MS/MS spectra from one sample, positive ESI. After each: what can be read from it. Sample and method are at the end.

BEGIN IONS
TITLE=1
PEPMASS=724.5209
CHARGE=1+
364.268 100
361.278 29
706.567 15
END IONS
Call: Best ion formula, uncertain: C41H75NO7P+. Retention 2586 s.

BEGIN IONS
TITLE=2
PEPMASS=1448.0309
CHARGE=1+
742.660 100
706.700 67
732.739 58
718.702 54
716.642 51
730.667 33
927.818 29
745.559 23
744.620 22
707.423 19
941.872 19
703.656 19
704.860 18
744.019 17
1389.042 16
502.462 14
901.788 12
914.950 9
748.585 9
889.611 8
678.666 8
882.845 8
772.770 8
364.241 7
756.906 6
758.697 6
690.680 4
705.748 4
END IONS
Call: Ion formula C82H149N2O14P2+; adduct and structure open. Another ion of the same compound would help confirm this. Some main peaks are unassigned, so the spectrum may be mixed. Retention 2566 s.

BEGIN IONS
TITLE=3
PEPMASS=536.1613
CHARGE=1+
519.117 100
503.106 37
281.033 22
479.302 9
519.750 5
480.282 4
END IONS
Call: Likely siloxane background ion. A better scan would help confirm this. Retention 2519 s.

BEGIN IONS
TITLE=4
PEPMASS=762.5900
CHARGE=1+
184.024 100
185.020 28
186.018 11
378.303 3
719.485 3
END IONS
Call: Best ion formula, uncertain: C42H85NO8P+. A better scan would help confirm this. Retention 2552 s.

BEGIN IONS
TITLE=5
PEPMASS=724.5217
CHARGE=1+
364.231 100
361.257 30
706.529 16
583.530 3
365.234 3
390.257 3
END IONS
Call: Best ion formula, uncertain: C41H75NO7P+. A better scan would help confirm this. Retention 2524 s.

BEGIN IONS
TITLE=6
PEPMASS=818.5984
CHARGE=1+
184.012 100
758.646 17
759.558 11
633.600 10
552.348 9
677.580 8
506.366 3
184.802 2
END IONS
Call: Best ion formula, uncertain: C48H85NO7P+. A better scan would help confirm this. Retention 2540 s.

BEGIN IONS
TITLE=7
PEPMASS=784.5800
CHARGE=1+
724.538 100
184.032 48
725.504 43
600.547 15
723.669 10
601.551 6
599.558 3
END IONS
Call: A weak lead: PC 36:3, C44H82NO8P, [M+H]+. A better scan would help confirm this. Retention 2593 s.
Assigned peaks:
  725.504 C41H74O8P+
  724.538 C42H77O7P+•
  600.547 C43H70N+

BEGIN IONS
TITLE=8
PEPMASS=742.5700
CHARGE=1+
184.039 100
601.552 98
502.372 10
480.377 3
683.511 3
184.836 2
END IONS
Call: Best ion formula, uncertain: C42H81NO7P+. Retention 2518 s.

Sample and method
Organism: Homo sapiens
Instrument: LTQ Orbitrap Velos
Preparation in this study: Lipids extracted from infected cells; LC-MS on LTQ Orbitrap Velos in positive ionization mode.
Dose: MOI 5
Strain: 2B4
Material: cells
Treatment: icSARS-CoV delta ORF6 mutant infection
Time: 12 h post-infection
Method: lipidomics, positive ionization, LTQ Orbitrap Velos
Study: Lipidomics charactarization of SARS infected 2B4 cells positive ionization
Keywords: proteomics
